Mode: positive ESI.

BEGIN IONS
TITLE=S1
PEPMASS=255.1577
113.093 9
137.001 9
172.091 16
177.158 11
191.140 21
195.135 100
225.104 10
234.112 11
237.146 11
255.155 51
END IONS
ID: Best ion formula, uncertain: C12H24NaO4+. RT 218 s.
Fragment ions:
- 191.140: C11H20NaO+ (loss of CH2O2 + H2O)
- 195.135: C10H20NaO2+ (loss of C2H4O2)
- 237.146: C12H22NaO3+ (loss of H2O)
- 255.155: C12H24NaO4+ precursor

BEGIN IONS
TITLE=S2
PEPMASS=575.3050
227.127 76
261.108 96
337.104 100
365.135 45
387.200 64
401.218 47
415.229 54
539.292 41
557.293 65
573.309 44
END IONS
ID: Ion formula C28H47O12+; adduct and structure open. Likely class: Glycerolipids. A better scan would help confirm this. RT 226 s.
Fragment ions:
- 227.127: C12H19O4+
- 261.108: C15H17O4+
- 387.200: C19H31O8+
- 401.218: C20H33O8+
- 415.229: C21H35O8+
- 557.293: C28H45O11+ (loss of H2O)

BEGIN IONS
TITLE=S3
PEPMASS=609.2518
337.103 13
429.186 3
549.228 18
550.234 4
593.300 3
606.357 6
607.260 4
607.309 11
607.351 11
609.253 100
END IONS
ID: Best ion formula, uncertain: C28H42NaO13+. RT 222 s.

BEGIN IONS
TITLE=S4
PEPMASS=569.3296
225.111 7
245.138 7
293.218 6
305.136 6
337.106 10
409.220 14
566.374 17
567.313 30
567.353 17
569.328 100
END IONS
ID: Best ion formula, uncertain: C30H49O10+. A better scan would help confirm this. RT 233 s.

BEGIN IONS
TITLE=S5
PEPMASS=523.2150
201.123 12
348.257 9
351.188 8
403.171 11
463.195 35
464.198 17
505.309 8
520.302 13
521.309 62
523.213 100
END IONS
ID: Best ion formula, uncertain: C24H36NaO11+. A better scan would help confirm this. RT 216 s.

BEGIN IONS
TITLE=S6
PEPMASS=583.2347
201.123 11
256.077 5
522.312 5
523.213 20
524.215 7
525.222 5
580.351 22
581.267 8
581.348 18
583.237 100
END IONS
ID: Best ion formula, uncertain: C26H40NaO13+. A better scan would help confirm this. RT 217 s.

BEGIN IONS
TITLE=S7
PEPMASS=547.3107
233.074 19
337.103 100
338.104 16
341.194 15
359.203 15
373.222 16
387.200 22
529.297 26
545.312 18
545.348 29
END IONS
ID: Mass differences fit H2O to 529.297. RT 223 s.

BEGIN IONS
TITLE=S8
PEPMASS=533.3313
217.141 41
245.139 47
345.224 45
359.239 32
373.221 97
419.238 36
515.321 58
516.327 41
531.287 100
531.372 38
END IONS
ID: Ion C27H49O10+, likely [M+H]+ of C27H48O10; structure open. A better scan would help confirm this. RT 226 s.
Fragment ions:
- 217.141: C11H21O4+
- 245.139: C12H21O5+
- 345.224: C18H33O6+
- 359.239: C19H35O6+
- 373.221: C19H33O7+
- 419.238: C24H35O6+
- 515.321: C27H47O9+ (loss of H2O)

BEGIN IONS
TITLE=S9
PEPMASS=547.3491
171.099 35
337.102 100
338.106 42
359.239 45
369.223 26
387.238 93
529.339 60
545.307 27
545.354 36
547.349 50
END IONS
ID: Best ion formula, uncertain: C28H51O10+. A better scan would help confirm this. RT 232 s.
Fragment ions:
- 171.099: C9H15O3+
- 359.239: C19H35O6+
- 369.223: C20H33O6+
- 387.238: C20H35O7+
- 529.339: C28H49O9+ (loss of H2O)
- 547.349: C28H51O10+ precursor

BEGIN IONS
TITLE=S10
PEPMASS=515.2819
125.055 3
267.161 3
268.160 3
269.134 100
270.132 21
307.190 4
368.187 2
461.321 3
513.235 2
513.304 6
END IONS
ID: [2M+Na]+ of C12H22O5; best candidate, uncertain: dibutyl (s)-malate, CCCCOC(=O)CC(O)C(=O)OCCCC. Another ion of the same compound would help confirm this. RT 232 s.

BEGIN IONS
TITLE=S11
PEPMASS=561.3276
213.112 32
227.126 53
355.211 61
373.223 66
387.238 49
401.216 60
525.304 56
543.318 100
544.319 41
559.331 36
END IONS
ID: Best ion formula, uncertain: C28H49O11+. RT 229 s.
Fragment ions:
- 213.112: C11H17O4+
- 227.126: C12H19O4+
- 355.211: C19H31O6+
- 373.223: C19H33O7+
- 387.238: C20H35O7+
- 401.216: C20H33O8+
- 525.304: C28H45O9+ (loss of 2 H2O)
- 543.318: C28H47O10+ (loss of H2O)

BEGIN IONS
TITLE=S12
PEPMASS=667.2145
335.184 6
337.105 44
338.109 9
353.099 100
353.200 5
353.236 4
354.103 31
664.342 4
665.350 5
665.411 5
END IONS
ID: Candidate ion formulas, none certain: C31H40O14P+ 0.13. RT 221 s.

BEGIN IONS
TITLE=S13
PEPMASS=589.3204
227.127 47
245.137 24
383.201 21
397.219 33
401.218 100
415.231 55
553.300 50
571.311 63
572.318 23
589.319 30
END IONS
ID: Best ion formula, uncertain: C29H49O12+. RT 233 s.
Fragment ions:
- 227.127: C12H19O4+
- 245.137: C12H21O5+
- 383.201: C20H31O7+
- 397.219: C21H33O7+
- 401.218: C20H33O8+
- 415.231: C21H35O8+
- 553.300: C29H45O10+ (loss of 2 H2O)
- 571.311: C29H47O11+ (loss of H2O)
- 589.319: C29H49O12+ precursor

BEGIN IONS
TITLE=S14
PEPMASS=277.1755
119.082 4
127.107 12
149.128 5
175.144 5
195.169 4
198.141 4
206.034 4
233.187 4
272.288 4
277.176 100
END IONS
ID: Best ion formula, uncertain: C15H26NaO3+. A better scan would help confirm this. RT 230 s.

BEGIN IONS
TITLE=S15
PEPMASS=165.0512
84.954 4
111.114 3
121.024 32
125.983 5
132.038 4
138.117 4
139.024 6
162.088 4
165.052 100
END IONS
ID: Best ion formula, uncertain: C7H10NaO3+. A better scan would help confirm this. RT 220 s.

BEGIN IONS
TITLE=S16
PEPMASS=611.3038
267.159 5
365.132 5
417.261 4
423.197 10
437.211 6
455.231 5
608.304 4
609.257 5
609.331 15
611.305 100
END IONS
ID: Ion formula C29H48NaO12+; adduct and structure open. Another ion of the same compound would help confirm this. RT 233 s.

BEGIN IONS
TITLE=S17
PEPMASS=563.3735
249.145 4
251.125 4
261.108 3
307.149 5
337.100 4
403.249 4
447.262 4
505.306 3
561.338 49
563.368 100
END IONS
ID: Best ion formula, uncertain: C27H56NaO10+. Another ion of the same compound would help confirm this. RT 225 s.

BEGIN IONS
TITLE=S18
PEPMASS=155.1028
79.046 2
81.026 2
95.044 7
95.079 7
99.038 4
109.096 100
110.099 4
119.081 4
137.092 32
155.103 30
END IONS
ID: Mass differences fit H2O to 137.092, CH2O2 to 109.096. RT 213 s.

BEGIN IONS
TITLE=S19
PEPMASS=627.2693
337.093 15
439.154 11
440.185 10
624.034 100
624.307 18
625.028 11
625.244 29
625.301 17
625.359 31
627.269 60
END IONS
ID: Best ion formula, uncertain: C36H39N2O8+. Another ion of the same compound would help confirm this. Much of the strong signal is not assigned to this ion. RT 233 s.

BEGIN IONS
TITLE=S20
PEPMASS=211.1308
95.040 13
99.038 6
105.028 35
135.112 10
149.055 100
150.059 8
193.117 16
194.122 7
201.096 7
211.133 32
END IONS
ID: Ion formula C12H19O3+; adduct and structure open. A better scan would help confirm this. Much of the strong signal is not assigned to this ion. RT 214 s.

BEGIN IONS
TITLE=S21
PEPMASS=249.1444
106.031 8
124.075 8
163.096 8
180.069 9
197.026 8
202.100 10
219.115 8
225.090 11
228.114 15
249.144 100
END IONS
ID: Ion formula C13H22NaO3+; adduct and structure open. Another ion of the same compound would help confirm this. RT 212 s.

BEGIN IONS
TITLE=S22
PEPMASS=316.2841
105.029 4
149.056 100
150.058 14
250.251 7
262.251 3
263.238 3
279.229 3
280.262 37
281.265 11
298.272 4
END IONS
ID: Best ion formula, uncertain: C18H38NO3+. A better scan would help confirm this. Much of the strong signal is not assigned to this ion. RT 230 s.

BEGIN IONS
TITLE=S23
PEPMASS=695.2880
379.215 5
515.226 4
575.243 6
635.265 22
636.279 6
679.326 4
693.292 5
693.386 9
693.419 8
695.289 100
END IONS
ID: Best ion formula, uncertain: C32H48NaO15+. RT 229 s.
Fragment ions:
- 515.226: C26H36NaO9+
- 635.265: C30H44NaO13+ (loss of C2H4O2)
- 695.289: C32H48NaO15+ precursor

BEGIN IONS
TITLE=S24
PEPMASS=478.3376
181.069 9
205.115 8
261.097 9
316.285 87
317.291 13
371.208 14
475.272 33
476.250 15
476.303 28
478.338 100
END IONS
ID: Tentatively the lipid HexCer 18:0;O2 (C24H47NO8, [M+H]+). RT 225 s.

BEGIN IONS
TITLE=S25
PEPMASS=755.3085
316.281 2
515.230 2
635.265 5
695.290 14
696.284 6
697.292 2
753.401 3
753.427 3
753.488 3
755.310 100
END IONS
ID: Best ion formula, uncertain: C34H52NaO17+. RT 230 s.

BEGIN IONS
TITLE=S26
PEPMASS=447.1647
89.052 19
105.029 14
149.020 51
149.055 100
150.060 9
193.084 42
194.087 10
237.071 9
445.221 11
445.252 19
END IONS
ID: Best ion formula, uncertain: C23H27O9+. A better scan would help confirm this. Much of the strong signal is not assigned to this ion. RT 219 s.

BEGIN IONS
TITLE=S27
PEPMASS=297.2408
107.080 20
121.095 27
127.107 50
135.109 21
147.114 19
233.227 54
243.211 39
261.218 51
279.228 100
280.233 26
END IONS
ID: Ion formula C18H33O3+; adduct and structure open. RT 230 s.

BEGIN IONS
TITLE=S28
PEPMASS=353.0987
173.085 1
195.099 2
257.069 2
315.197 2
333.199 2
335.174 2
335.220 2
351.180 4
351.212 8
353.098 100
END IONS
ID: Ion formula C18H18NaO6+; adduct and structure open. Another ion of the same compound would help confirm this. RT 220 s.

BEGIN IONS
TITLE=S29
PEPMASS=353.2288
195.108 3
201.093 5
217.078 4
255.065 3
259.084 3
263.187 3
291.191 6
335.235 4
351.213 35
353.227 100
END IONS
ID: Best ion formula, uncertain: C20H33O5+. Another ion of the same compound would help confirm this. RT 215 s.

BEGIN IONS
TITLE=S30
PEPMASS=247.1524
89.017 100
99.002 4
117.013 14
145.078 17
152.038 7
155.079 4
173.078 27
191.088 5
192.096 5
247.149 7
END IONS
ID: Ion C12H23O5+, likely [M+H]+ of C12H22O5; structure open. Much of the strong signal is not assigned to this ion. RT 231 s.

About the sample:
Source: Homo sapiens
Instrument: maXis
This injection: clinical group: healthy; material: skin
Project: DrugMetabolism
